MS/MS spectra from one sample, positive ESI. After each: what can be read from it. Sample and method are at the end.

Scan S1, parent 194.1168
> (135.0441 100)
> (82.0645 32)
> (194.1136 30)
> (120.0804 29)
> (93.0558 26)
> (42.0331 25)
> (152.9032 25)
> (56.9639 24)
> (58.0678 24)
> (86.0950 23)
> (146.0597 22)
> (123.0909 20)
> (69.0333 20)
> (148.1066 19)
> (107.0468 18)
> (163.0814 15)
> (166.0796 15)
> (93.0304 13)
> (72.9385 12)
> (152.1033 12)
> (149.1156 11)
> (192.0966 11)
C11H16NO2+; most likely C11H15NO2 as [M+H]+. No structure assigned.

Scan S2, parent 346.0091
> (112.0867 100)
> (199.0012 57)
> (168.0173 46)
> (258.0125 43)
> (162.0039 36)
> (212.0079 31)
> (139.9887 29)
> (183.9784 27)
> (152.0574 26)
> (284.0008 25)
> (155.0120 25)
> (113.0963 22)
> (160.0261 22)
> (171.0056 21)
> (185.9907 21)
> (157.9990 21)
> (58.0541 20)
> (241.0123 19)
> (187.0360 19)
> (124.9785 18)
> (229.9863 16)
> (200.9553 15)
Fragments with one fitting formula: 113.0963 C7H13O+, 112.0867 C5H10N3+.

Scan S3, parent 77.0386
> (51.0226 100) (C4H3+)
> (50.0143 10) (C4H2+•)
> (74.0148 7)
> (49.0076 6) (C4H+)
> (77.0364 4)
> (60.0752 3)
Tentative composition C6H5+. Possibly formed in the source. Confidence 0.78.

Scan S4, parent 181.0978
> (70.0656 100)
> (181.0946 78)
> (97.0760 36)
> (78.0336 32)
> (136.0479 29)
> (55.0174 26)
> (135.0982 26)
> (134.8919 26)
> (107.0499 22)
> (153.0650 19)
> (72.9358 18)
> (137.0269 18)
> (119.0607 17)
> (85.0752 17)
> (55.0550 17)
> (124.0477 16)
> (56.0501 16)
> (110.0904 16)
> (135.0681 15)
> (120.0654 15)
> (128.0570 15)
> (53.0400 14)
Fragments with one fitting formula: 119.0607 C7H7N2+, 97.0760 C5H9N2+, 85.0752 C4H9N2+, 78.0336 C5H4N+, 70.0656 C4H8N+, 56.0501 C3H6N+, 55.0550 C4H7+, 55.0174 C3H3O+.

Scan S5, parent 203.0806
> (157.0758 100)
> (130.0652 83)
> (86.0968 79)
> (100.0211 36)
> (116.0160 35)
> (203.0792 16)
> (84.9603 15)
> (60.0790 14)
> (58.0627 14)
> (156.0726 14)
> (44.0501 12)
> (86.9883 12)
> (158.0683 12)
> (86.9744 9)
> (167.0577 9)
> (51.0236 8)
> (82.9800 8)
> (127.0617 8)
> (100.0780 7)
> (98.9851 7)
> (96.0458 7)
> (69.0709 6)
C11H11N2O2+; most likely C11H10N2O2 as [M+H]+. No structure assigned. Some main peaks are unassigned, so the spectrum may be mixed.

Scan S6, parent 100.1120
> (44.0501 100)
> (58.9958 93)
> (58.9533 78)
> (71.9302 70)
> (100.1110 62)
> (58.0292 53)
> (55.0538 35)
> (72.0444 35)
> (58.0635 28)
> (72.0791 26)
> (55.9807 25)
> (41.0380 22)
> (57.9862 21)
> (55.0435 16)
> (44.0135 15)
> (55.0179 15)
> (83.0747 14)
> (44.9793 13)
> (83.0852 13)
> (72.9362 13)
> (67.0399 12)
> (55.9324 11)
C6H14N+; most likely C6H13N as [M+H]+. No structure assigned. Some main peaks are unassigned, so the spectrum may be mixed.

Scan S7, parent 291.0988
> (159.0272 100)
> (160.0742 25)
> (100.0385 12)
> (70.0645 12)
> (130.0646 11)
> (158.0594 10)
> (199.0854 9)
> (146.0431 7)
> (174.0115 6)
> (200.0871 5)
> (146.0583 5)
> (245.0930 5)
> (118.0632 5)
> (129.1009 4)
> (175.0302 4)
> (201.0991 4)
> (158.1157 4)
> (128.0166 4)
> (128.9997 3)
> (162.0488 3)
Fragments with one fitting formula: 130.0646 C9H8N+, 100.0385 C4H6NO2+, 70.0645 C4H8N+.

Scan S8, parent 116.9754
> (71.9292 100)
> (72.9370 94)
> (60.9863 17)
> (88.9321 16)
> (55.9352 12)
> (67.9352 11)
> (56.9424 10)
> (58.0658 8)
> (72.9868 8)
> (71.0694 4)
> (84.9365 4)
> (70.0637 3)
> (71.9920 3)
Likely inorganic or metal-containing ion. Confidence 0.80.

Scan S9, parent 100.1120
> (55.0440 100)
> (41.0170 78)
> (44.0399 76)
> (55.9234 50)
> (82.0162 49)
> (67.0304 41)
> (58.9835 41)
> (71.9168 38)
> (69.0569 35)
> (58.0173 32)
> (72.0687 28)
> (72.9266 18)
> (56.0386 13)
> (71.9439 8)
Tentative composition C6H14N+. Some main peaks are unassigned, so the spectrum may be mixed.

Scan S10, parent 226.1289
> (70.0653 100) (C4H8N+)
> (96.0449 51) (C5H6NO+)
> (60.0566 44)
> (138.0651 42) (C6H8N3O+)
> (55.0177 35) (C3H3O+)
> (70.0285 34) (C3H4NO+)
> (150.0539 30)
> (168.0619 21)
> (43.0419 18)
> (94.9727 18)
> (140.0557 18)
> (122.0689 17)
> (148.0862 17) (C8H10N3+)
> (110.9754 16)
> (181.1090 16) (C8H13N4O+)
> (106.0631 16)
> (85.0622 15)
> (104.0495 15) (C7H6N+)
> (122.0569 14)
> (97.0770 14)
> (185.0275 14)
> (149.0689 14) (C6H7N5+•)
Tentative composition C9H16N5O2+. Confidence 0.54.

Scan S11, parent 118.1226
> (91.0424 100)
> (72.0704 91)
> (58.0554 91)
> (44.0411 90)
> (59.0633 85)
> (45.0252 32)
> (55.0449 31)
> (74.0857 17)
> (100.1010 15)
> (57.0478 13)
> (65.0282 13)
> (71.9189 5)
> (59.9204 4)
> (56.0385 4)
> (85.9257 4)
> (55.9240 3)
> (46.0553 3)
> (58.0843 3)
Tentative composition C6H16NO+. Some main peaks are unassigned, so the spectrum may be mixed.

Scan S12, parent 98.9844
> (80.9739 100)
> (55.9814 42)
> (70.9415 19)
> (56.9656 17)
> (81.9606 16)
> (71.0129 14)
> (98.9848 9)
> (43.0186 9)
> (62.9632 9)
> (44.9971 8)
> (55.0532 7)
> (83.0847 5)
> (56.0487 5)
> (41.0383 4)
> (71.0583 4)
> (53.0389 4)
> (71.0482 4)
Likely inorganic or metal-containing ion. Confidence 0.80.

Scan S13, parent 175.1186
> (70.0651 100) (C4H8N+)
> (56.9636 19)
> (72.9872 18)
> (119.0663 18)
> (132.0446 17)
> (84.9596 17)
> (44.0503 15) (C2H6N+)
> (147.0633 12)
> (148.1120 12)
> (129.0507 12)
> (58.0648 11) (C3H8N+)
> (144.0823 11)
> (85.0267 10)
> (127.0443 10)
> (118.0599 10)
> (130.0674 9)
> (67.0546 9)
> (86.0592 9) (C4H8NO+)
> (60.0784 8)
> (78.0414 8)
> (84.0822 8)
> (116.0692 8)
Tentatively Arginine, NC(N)=NCCCC(N)C(=O)O (C6H14N4O2, [M+H]+). Confidence 0.56.
Chance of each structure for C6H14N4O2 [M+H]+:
- Arginine, NC(N)=NCCCC(N)C(=O)O (56%)
- none of these (44%)

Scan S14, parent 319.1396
> (159.0922 100) (C10H11N2+)
> (170.0585 74) (C9H6N4+•)
> (319.1410 23) (C15H19N4O4+ precursor)
> (188.0670 18) (C6H10N3O4+)
> (258.9934 17)
> (186.9156 15)
> (132.0780 15)
> (301.8207 15)
> (285.0865 14)
> (237.9237 13)
> (54.0331 11) (C3H4N+)
> (141.0079 11)
> (178.0314 11)
> (274.0653 10)
> (215.0633 10)
> (160.0891 10)
> (142.0671 9)
> (133.9628 9)
> (130.0704 9)
> (44.0497 9) (C2H6N+)
> (198.9753 9)
> (228.8384 9)
C15H19N4O4+; most likely C15H18N4O4 as [M+H]+. No structure assigned. Confidence 0.79.
Chance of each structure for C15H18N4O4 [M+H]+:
- Trp-Asn, NC(=O)CC(NC(=O)C(N)Cc1c[nH]c2ccccc12)C(=O)O (20%)
- NCC(=O)NCC(=O)NC(Cc1c[nH]c2ccccc12)C(=O)O (6%)
- NC(Cc1c[nH]c2ccccc12)C(=O)NCC(=O)NCC(=O)O (6%)
- NCC(=O)NC(Cc1c[nH]c2ccccc12)C(=O)NCC(=O)O (6%)
- none of these (62%)

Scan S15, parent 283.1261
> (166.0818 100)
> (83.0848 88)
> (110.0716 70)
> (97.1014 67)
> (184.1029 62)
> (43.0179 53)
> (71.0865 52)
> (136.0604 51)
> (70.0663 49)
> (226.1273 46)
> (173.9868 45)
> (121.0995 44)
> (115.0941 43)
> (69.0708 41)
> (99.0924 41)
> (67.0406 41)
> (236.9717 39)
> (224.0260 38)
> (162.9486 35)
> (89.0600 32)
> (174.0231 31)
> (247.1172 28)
Fragments with one fitting formula: 99.0924 C5H11N2+, 97.1014 C7H13+, 89.0600 C4H9O2+, 83.0848 C6H11+, 43.0179 C2H3O+.

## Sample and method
Organism or sample type: Homo sapiens
MS platform: 6545 Q-TOF LC/MS
Study: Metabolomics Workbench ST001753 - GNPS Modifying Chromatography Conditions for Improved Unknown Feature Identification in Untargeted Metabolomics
Keywords: GNPS
